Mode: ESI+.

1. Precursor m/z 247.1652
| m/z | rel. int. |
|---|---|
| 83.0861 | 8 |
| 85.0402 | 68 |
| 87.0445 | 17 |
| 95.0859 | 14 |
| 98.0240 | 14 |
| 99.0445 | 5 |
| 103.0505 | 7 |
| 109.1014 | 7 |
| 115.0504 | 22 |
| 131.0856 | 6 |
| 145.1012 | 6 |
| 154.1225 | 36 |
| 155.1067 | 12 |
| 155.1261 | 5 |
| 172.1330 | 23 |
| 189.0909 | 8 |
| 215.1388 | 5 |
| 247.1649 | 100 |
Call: Mass differences fit C2H5NO2 to 172.1330. Tentative formulas, best first: C11H23N2O4+, score 0.54. Assuming C11H23N2O4+: fragment formulas: 215.1388 C10H19N2O3+, 172.1330 C9H18NO2+, 155.1067 C9H15O2+, 154.1225 C9H16NO+, 131.0856 C10H11+, 115.0504 C4H7N2O2+, 109.1014 C8H13+, 103.0505 C3H7N2O2+, 99.0445 C5H7O2+, 98.0240 C4H4NO2+, 95.0859 C7H11+, 85.0402 C3H5N2O+, 83.0861 C6H11+. Eluted at 2.2 min.

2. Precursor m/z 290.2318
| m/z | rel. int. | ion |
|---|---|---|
| 83.0497 | 18 | C5H7O+ |
| 93.0703 | 14 | C7H9+ (C8H23NO4 lost) |
| 99.0444 | 27 | C5H7O2+ (C10H25NO2 lost) |
| 109.1015 | 21 | C8H13+ (C7H19NO4 lost) |
| 123.0442 | 48 | C7H7O2+ (C8H25NO2 lost) |
| 127.0754 | 100 | C7H11O2+ (C8H21NO2 lost) |
| 133.1013 | 14 | C10H13+ (C5H19NO4 lost) |
| 139.0389 | 84 |  |
| 147.0441 | 18 |  |
| 153.0909 | 27 | C9H13O2+ (C6H19NO2 lost) |
| 154.1225 | 38 | C9H16NO+ (C6H16O3 lost) |
| 155.1261 | 23 |  |
| 165.0546 | 14 |  |
| 173.1328 | 13 | C13H17+ (C2H15NO4 lost) |
| 191.1431 | 15 | C13H19O+ (C2H13NO3 lost) |
| 209.1534 | 49 | C13H21O2+ (C2H11NO2 lost) |
| 246.1703 | 12 | C12H24NO4+ (C3H8 lost) |
| 247.1730 | 12 |  |
Call: Ion C15H32NO4+, likely [M+H]+ of C15H31NO4; structure open. A better scan would help confirm this. Eluted at 2.2 min.

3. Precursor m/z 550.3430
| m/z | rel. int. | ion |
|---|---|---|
| 87.0446 | 11 | C4H7O2+ |
| 89.0602 | 100 | C4H9O2+ |
| 90.0636 | 5 |  |
| 101.0601 | 14 | C5H9O2+ |
| 133.0860 | 94 | C6H13O3+ |
| 134.0893 | 7 |  |
| 145.0859 | 18 | C7H13O3+ |
| 177.1121 | 22 | C8H17O4+ |
| 189.1118 | 8 | C9H17O4+ |
| 195.1225 | 5 | C8H19O5+ |
| 215.1271 | 3 |  |
| 239.1486 | 5 | C10H23O6+ |
| 533.3167 | 14 | C23H49O13+ (NH3 lost) |
| 534.3195 | 5 |  |
Call: [M+NH4]+ of C23H48O13; a weak lead is OCCOCCOCCOCC(COCCOCCO)(COCCOCCO)COCCOCCO or something close to it. Eluted at 2.2 min.

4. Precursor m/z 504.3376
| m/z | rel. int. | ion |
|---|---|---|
| 87.0446 | 7 | C4H7O2+ |
| 89.0602 | 100 | C4H9O2+ |
| 90.0635 | 5 |  |
| 131.0703 | 4 | C6H11O3+ |
| 133.0860 | 87 | C6H13O3+ |
| 134.0892 | 6 |  |
| 177.1120 | 31 | C8H17O4+ |
| 178.1153 | 3 |  |
| 221.1384 | 6 | C10H21O5+ |
| 459.2796 | 27 | C20H43O11+ (C2H7N lost) |
| 460.2830 | 8 |  |
| 504.3374 | 14 | C22H50NO11+ (precursor) |
Call: Tentatively CCOCCOCCOCCOCCOCCOCCOCCOCCOCCOCCO (C22H46O11, [M+NH4]+). Likely class: Organooxygen compounds. Eluted at 2.3 min.
Ranked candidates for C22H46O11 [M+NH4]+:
- CCOCCOCCOCCOCCOCCOCCOCCOCCOCCOCCO, p=0.64
- OCCOCCOCCOCCOCCCCOCCOCCOCCOCCOCCO, p=0.03
- other, p=0.33

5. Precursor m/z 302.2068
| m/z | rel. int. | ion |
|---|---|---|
| 75.0559 | 5 | C2H7N2O+ |
| 86.0970 | 100 | C5H12N+ |
| 87.1003 | 6 |  |
| 99.0445 | 7 | C5H7O2+ |
| 123.0442 | 12 | C7H7O2+ (C7H21N3O2 lost) |
| 123.1170 | 6 | C9H15+ (C5H13N3O4 lost) |
| 132.1019 | 15 | C6H14NO2+ (C8H14N2O2 lost) |
| 137.0598 | 21 | C8H9O2+ (C6H19N3O2 lost) |
| 143.1178 | 54 | C7H15N2O+ (C7H13NO3 lost) |
| 144.1216 | 5 |  |
| 147.0440 | 6 | C9H7O2+ (C5H21N3O2 lost) |
| 151.0390 | 30 | C8H7O3+ (C6H21N3O lost) |
| 171.1128 | 23 | C8H15N2O2+ (C6H13NO2 lost) |
| 181.0493 | 12 |  |
| 189.1237 | 13 | C8H17N2O3+ (C6H11NO lost) |
| 215.1276 | 57 | C11H19O4+ (C3H9N3 lost) |
| 267.1223 | 10 |  |
| 302.2039 | 5 |  |
Call: Ion C14H28N3O4+, likely [M+H]+ of C14H27N3O4; structure open. A better scan would help confirm this. Eluted at 2.3 min.
Ranked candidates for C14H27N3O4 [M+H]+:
- Gly-Ile-Ile, CCC(C)C(NC(=O)C(NC(=O)CN)C(C)CC)C(=O)O, p=0.12
- Gly-Leu-Ile, CCC(C)C(NC(=O)C(CC(C)C)NC(=O)CN)C(=O)O, p=0.03
- Gly-Ile-Leu, CCC(C)C(NC(=O)CN)C(=O)NC(CC(C)C)C(=O)O, p=0.03
- other, p=0.82

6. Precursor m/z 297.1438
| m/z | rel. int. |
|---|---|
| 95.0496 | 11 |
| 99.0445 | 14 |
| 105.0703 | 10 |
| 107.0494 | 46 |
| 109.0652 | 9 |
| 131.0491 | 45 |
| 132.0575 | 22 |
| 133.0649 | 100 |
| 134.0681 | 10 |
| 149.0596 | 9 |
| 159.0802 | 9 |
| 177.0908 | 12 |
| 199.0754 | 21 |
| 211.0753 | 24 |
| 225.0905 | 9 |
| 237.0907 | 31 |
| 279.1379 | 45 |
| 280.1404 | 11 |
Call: By mass alone: 109.0652 C7H9O+, 107.0494 C7H7O+, 105.0703 C8H9+, 99.0445 C5H7O2+, 95.0496 C6H7O+. Tentative formulas, best first: C14H21N2O5+, score 0.15. Eluted at 2.3 min.

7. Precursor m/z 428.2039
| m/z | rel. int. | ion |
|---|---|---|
| 86.0969 | 19 | C5H12N+ |
| 104.1073 | 86 | C5H14NO+ |
| 105.1106 | 6 |  |
| 120.0810 | 4 | C8H10N+ |
| 124.9998 | 5 | C2H6O4P+ |
| 184.0733 | 100 | C5H15NO4P+ |
| 185.0769 | 5 |  |
| 410.1932 | 7 | C17H33NO8P+ (H2O lost) |
| 428.2035 | 27 | C17H35NO9P+ (precursor) |
Call: Likely the lipid LPC 9:1;O2 (C17H34NO9P, [M+H]+). Eluted at 2.3 min.

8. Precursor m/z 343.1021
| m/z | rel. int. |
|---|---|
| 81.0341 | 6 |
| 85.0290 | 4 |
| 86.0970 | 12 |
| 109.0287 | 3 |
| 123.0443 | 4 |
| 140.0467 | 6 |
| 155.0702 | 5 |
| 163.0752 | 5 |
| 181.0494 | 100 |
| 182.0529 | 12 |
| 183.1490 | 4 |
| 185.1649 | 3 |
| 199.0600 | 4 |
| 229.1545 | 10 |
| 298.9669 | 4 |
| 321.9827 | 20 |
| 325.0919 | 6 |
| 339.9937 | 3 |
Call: Mass differences fit C6H10O5 to 181.0494. By mass alone: 155.0702 C8H11O3+, 86.0970 C5H12N+, 81.0341 C5H5O+. Eluted at 2.3 min.

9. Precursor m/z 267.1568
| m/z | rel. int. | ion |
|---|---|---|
| 93.0703 | 3 | C7H9+ (C6H15NaO4 lost) |
| 99.0444 | 7 | C5H7O2+ (C8H17NaO2 lost) |
| 109.0651 | 5 | C7H9O+ (C6H15NaO3 lost) |
| 123.0805 | 4 |  |
| 125.0598 | 3 | C7H9O2+ (C6H15NaO2 lost) |
| 131.0855 | 4 | C10H11+ (C3H13NaO4 lost) |
| 145.1010 | 4 | C11H13+ (C2H11NaO4 lost) |
| 149.0960 | 4 | C10H13O+ (C3H11NaO3 lost) |
| 167.1064 | 4 | C10H15O2+ (C3H9NaO2 lost) |
| 171.1166 | 3 | C13H15+ (H9NaO4 lost) |
| 173.0961 | 4 |  |
| 189.1273 | 3 | C13H17O+ (H7NaO3 lost) |
| 191.1064 | 5 |  |
| 221.1531 | 4 |  |
| 231.1393 | 5 |  |
| 249.1154 | 14 |  |
| 249.1510 | 10 |  |
| 267.1564 | 100 | C13H24NaO4+ (precursor) |
Call: Ion formula probably C13H24NaO4+. The call may need more than this one scan. Eluted at 2.3 min.
Ranked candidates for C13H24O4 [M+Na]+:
- Brassylic acid, O=C(O)CCCCCCCCCCCC(=O)O, p=0.26
- CC(C)C(O)C1(C)CCC(C(=O)O)C(C)(C)O1, p=0.04
- other, p=0.70

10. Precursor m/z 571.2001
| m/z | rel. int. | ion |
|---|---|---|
| 167.0702 | 7 | C9H11O3+ |
| 181.0494 | 100 | C9H9O4+ |
| 182.0528 | 11 |  |
| 199.0595 | 4 | C9H11O5+ |
| 219.1014 | 14 | C13H15O3+ |
| 220.1046 | 4 |  |
| 319.1172 | 3 |  |
Call: Ion C26H35O14+, likely [M+H]+ of C26H34O14; structure open. Eluted at 2.3 min.

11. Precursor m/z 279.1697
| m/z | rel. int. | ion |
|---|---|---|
| 86.0969 | 61 | C5H12N+ (C10H11NO3 lost) |
| 87.1002 | 4 |  |
| 120.0809 | 100 | C8H10N+ (C7H13NO3 lost) |
| 121.0397 | 4 |  |
| 121.0843 | 10 |  |
| 166.0862 | 9 | C9H12NO2+ (C6H11NO lost) |
| 263.1344 | 6 |  |
| 279.1681 | 8 | C15H23N2O3+ (precursor) |
Call: [M+H]+ of C15H22N2O3; a weak lead is H-Phe-Leu-OH, CC(C)CC(NC(=O)C(N)Cc1ccccc1)C(=O)O or something close to it. Likely class: Carboxylic acids and derivatives. Eluted at 2.3 min.

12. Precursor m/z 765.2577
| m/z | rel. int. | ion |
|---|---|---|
| 86.0976 | 1 |  |
| 129.1035 | 1 |  |
| 163.0405 | 1 |  |
| 167.0713 | 1 |  |
| 181.0493 | 4 | C9H9O4+ |
| 185.0440 | 1 | C8H9O5+ |
| 219.1040 | 3 |  |
| 249.1119 | 14 | C14H17O4+ |
| 250.1192 | 3 | C14H18O4+• |
| 440.1470 | 1 |  |
| 441.1599 | 3 |  |
| 449.1451 | 2 | C22H25O10+ |
| 601.1958 | 1 |  |
| 602.2025 | 1 |  |
| 603.2042 | 24 | C28H36NaO13+ (C6H10O5 lost) |
| 604.2072 | 9 |  |
| 605.2219 | 1 |  |
| 765.2567 | 100 | C34H46NaO18+ (precursor) |
Call: [M+Na]+ of C34H46O18; probably Eleutheroside E, COc1cc(C2OCC3C(c4cc(OC)c(OC5OC(CO)C(O)C(O)C5O)c(OC)c4)OCC23)cc(OC)c1OC1OC(CO)C(O)C(O)C1O or a near isomer. Likely class: Lignan glycosides. Eluted at 2.3 min.
Ranked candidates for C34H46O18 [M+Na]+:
- Eleutheroside E, COc1cc(C2OCC3C(c4cc(OC)c(OC5OC(CO)C(O)C(O)C5O)c(OC)c4)OCC23)cc(OC)c1OC1OC(CO)C(O)C(O)C1O, p=0.77
- other, p=0.23

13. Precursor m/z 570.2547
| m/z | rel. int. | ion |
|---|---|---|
| 181.0494 | 5 | C9H9O4+ |
| 189.0909 | 10 | C12H13O2+ |
| 201.0909 | 3 |  |
| 219.1014 | 100 | C13H15O3+ |
| 220.1047 | 16 |  |
Call: [M+NH4]+ of C27H36O12; a weak lead is 5'-Methoxyisolariciresinol 3alpha-O-beta-glucopyranoside, COc1cc2c(cc1O)C(c1cc(OC)c(O)c(OC)c1)C(COC1OC(CO)C(O)C(O)C1O)C(CO)C2 or something close to it. Likely class: Lignan glycosides. Eluted at 2.4 min.
Ranked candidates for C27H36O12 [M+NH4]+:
- 5'-Methoxyisolariciresinol 3alpha-O-beta-glucopyranoside, COc1cc2c(cc1O)C(c1cc(OC)c(O)c(OC)c1)C(COC1OC(CO)C(O)C(O)C1O)C(CO)C2, p=0.18
- Lyoniside, COc1cc(C2c3c(cc(OC)c(O)c3OC)CC(CO)C2COC2OCC(O)C(O)C2O)cc(OC)c1O, p=0.13
- other, p=0.69

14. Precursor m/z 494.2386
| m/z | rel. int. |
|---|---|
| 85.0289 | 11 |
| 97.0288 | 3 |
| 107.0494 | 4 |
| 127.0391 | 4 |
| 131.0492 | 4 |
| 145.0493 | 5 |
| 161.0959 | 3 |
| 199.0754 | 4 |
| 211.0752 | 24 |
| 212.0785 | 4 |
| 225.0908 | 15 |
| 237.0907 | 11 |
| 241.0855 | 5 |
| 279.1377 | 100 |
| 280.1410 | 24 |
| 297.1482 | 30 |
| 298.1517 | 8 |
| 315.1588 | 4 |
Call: Ion C25H36NO9+, likely [M+NH4]+ of C25H32O9; structure open. Eluted at 2.4 min.

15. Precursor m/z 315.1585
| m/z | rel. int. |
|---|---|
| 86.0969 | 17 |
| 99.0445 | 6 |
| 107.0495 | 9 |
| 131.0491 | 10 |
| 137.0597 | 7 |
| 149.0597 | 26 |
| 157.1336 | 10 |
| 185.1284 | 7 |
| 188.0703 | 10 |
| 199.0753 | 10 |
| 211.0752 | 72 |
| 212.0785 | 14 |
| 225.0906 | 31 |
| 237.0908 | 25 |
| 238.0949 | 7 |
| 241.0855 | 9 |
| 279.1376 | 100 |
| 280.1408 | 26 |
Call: Mass differences fit 2 H2O to 279.1376. By mass alone: 157.1336 C8H17N2O+, 107.0495 C7H7O+, 99.0445 C5H7O2+, 86.0969 C5H12N+. Often a marker: 86.0969 (leucine or isoleucine immonium); isomers are possible. Eluted at 2.4 min.

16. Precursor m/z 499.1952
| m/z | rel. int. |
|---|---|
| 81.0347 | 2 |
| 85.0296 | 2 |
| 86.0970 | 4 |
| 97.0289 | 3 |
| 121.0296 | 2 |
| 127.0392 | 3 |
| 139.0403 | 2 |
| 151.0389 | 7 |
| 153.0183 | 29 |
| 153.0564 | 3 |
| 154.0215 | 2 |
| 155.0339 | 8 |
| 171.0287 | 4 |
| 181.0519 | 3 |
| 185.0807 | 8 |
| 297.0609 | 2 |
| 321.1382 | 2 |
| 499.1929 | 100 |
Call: By mass alone: 127.0392 C6H7O3+, 97.0289 C5H5O2+, 86.0970 C5H12N+. Eluted at 2.4 min.

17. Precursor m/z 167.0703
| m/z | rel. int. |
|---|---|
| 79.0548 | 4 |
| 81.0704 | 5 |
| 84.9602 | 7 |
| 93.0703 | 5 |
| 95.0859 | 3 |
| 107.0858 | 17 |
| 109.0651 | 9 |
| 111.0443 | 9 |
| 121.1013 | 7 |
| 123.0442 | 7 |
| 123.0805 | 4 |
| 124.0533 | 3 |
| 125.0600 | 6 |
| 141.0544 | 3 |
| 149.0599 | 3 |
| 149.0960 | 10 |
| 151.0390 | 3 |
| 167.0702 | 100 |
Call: Mass differences fit H2O to 149.0599, C2H2O to 125.0600, C2H2O3 to 93.0703, C3H2O3 to 81.0704. By mass alone: 125.0600 C7H9O2+, 123.0442 C7H7O2+, 111.0443 C6H7O2+, 109.0651 C7H9O+, 107.0858 C8H11+, 95.0859 C7H11+, 93.0703 C7H9+, 81.0704 C6H9+, 79.0548 C6H7+. Eluted at 2.4 min.

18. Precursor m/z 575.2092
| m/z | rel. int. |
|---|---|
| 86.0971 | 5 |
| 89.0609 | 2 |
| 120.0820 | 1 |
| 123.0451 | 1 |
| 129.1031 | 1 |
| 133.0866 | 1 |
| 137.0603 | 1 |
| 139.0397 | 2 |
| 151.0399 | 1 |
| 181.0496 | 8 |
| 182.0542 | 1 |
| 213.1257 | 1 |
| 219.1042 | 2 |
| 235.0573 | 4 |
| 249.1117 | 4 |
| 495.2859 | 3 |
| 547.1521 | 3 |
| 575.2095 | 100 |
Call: By mass alone: 139.0397 C7H7O3+, 137.0603 C8H9O2+, 133.0866 C6H13O3+, 86.0971 C5H12N+. Often a marker: 86.0971 (leucine or isoleucine immonium); isomers are possible. Eluted at 2.4 min.

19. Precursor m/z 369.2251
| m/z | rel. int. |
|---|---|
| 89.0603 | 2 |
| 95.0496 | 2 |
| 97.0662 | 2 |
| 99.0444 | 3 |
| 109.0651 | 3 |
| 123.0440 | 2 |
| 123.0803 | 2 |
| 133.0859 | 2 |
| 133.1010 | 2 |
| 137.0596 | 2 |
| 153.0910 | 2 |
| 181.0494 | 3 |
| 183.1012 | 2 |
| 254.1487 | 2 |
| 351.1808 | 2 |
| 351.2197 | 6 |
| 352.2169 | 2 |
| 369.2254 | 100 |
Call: By mass alone: 133.1010 C10H13+, 133.0859 C6H13O3+, 123.0440 C7H7O2+, 109.0651 C7H9O+, 99.0444 C5H7O2+, 95.0496 C6H7O+, 89.0603 C4H9O2+. Often a marker: 133.0859 (polyethylene glycol unit), 89.0603 (polyethylene glycol unit); isomers are possible. Eluted at 2.4 min.

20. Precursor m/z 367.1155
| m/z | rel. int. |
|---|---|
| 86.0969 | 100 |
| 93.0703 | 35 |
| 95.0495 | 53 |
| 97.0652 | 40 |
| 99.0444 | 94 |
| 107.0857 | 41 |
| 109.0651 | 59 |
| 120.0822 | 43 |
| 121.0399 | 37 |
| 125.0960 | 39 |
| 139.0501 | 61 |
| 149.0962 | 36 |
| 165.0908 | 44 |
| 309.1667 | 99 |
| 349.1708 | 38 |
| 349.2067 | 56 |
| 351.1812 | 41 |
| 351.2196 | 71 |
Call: By mass alone: 149.0962 C10H13O+, 139.0501 C6H7N2O2+, 125.0960 C8H13O+, 109.0651 C7H9O+, 107.0857 C8H11+, 99.0444 C5H7O2+, 97.0652 C6H9O+, 95.0495 C6H7O+, 93.0703 C7H9+, 86.0969 C5H12N+. Often a marker: 86.0969 (leucine or isoleucine immonium); isomers are possible. Eluted at 2.4 min.

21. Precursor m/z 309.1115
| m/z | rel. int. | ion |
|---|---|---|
| 99.0444 | 7 | C5H7O2+ |
| 109.0650 | 5 | C7H9O+ |
| 123.0806 | 5 |  |
| 125.0962 | 5 |  |
| 181.0516 | 5 |  |
| 211.0752 | 100 | C14H11O2+ (C5H6O2 lost) |
| 212.0785 | 19 |  |
| 223.0753 | 5 | C15H11O2+ (C4H6O2 lost) |
| 225.0908 | 35 | C15H13O2+ (C4H4O2 lost) |
| 226.0942 | 7 |  |
| 245.0957 | 7 | C18H13O+ (CH2O2 + H2O lost) |
| 249.0904 | 7 | C17H13O2+ (C2H4O2 lost) |
| 263.1063 | 26 | C18H15O2+ (CH2O2 lost) |
| 264.1096 | 6 |  |
| 273.0906 | 7 | C19H13O2+ (2 H2O lost) |
| 291.1009 | 19 | C19H15O3+ (H2O lost) |
| 292.1038 | 5 |  |
| 309.1145 | 6 | C19H17O4+ (precursor) |
Call: Ion formula probably C19H17O4+. Eluted at 2.4 min.
Ranked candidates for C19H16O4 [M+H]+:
- O=C1C=Cc2ccc(O)c(c2)-c2cc(ccc2O)CCC(=O)C1 (in silico), p=0.07
- O=C1C=CC(=O)Cc2ccc(O)c(c2)-c2cc(ccc2O)CC1 (in silico), p=0.04
- other, p=0.89

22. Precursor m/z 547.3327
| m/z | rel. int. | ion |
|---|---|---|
| 87.0446 | 11 | C4H7O2+ |
| 89.0602 | 100 | C4H9O2+ (piece *CCOCCO) |
| 90.0635 | 4 |  |
| 131.0704 | 3 |  |
| 133.0860 | 62 | C6H13O3+ (piece *CCOCCOCCO) |
| 134.0893 | 4 |  |
| 177.1121 | 15 | C8H17O4+ (piece *CCOCCOCCOCCO) |
Call: Likely dodecaethylene glycol, OCCOCCOCCOCCOCCOCCOCCOCCOCCOCCOCCOCCO (C24H50O13, [M+H]+). Likely class: Organooxygen compounds. Eluted at 2.4 min.
Ranked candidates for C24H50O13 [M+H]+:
- dodecaethylene glycol, OCCOCCOCCOCCOCCOCCOCCOCCOCCOCCOCCOCCO, p=0.84
- other, p=0.16

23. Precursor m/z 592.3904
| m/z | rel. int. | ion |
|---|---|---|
| 87.0446 | 11 | C4H7O2+ |
| 89.0602 | 100 | C4H9O2+ |
| 90.0634 | 5 |  |
| 131.0704 | 6 | C6H11O3+ |
| 133.0860 | 81 | C6H13O3+ |
| 134.0893 | 6 |  |
| 137.0598 | 6 | C8H9O2+ |
| 165.0544 | 4 |  |
| 175.0965 | 4 |  |
| 177.1120 | 29 | C8H17O4+ |
| 197.0808 | 9 | C10H13O4+ |
| 221.1382 | 5 | C10H21O5+ |
| 547.3323 | 14 | C24H51O13+ (C2H7N lost) |
| 548.3350 | 5 |  |
| 592.3901 | 13 | C26H58NO13+ (precursor) |
Call: Ion C26H58NO13+, likely [M+NH4]+ of C26H54O13; structure open. Likely class: Organooxygen compounds. Eluted at 2.4 min.
Ranked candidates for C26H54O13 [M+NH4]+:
- CCOCCOCCOCCOCCOCCOCCOCCOCCOCCOCCOCCOCCO, p=0.43
- OCCOCCOCCOCCOCCOCCCCOCCOCCOCCOCCOCCOCCO, p=0.05
- other, p=0.52

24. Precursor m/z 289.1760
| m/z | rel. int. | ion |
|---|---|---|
| 85.0402 | 89 | C3H5N2O+ |
| 87.0559 | 17 | C3H7N2O+ |
| 97.0652 | 17 | C6H9O+ (C7H16N2O4 lost) |
| 97.1016 | 20 | C7H13+ (C6H12N2O5 lost) |
| 99.0446 | 22 | C5H7O2+ (C8H18N2O3 lost) |
| 107.0859 | 19 | C8H11+ (C5H14N2O5 lost) |
| 123.0443 | 27 | C7H7O2+ (C6H18N2O3 lost) |
| 125.0962 | 36 | C8H13O+ (C5H12N2O4 lost) |
| 133.1012 | 18 | C10H13+ (C3H12N2O5 lost) |
| 139.0390 | 45 | C7H7O3+ (C6H18N2O2 lost) |
| 149.0961 | 16 | C10H13O+ (C3H12N2O4 lost) |
| 181.0496 | 31 |  |
| 196.1331 | 42 | C11H18NO2+ (C2H7NO3 lost) |
| 207.1380 | 16 |  |
| 209.1538 | 22 |  |
| 263.1064 | 16 |  |
| 273.0908 | 24 |  |
| 289.1758 | 100 | C13H25N2O5+ (precursor) |
Call: Ion C13H25N2O5+, likely [M+H]+ of C13H24N2O5; structure open. Likely class: Carboxylic acids and derivatives. A better scan would help confirm this. Eluted at 2.4 min.
Ranked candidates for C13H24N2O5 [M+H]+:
- 5-amino-2-(3-hydroxyoctanoylamino)-5-oxopentanoic acid, CCCCCC(O)CC(=O)NC(CCC(N)=O)C(=O)O (in silico), p=0.11
- other, p=0.89

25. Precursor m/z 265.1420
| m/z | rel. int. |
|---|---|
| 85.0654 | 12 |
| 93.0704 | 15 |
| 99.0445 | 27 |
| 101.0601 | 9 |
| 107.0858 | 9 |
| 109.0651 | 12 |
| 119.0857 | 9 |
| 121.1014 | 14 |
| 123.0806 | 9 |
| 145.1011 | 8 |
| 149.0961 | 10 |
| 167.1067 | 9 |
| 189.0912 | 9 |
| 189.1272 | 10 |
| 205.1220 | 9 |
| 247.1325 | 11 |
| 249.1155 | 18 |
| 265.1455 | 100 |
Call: Mass differences fit H2O to 247.1325, C2H4O2 to 205.1220. By mass alone: 149.0961 C10H13O+, 145.1011 C11H13+, 121.1014 C9H13+, 119.0857 C9H11+, 109.0651 C7H9O+, 107.0858 C8H11+, 101.0601 C5H9O2+, 99.0445 C5H7O2+, 93.0704 C7H9+, 85.0654 C5H9O+. Eluted at 2.4 min.

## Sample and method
Listed for the study as a whole: Homo sapiens, environmental samples
Instrument: Orbitrap (Q-Exactive)
Study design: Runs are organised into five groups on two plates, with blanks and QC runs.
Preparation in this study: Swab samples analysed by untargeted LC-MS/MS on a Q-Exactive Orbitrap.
This injection: material: swab
Repository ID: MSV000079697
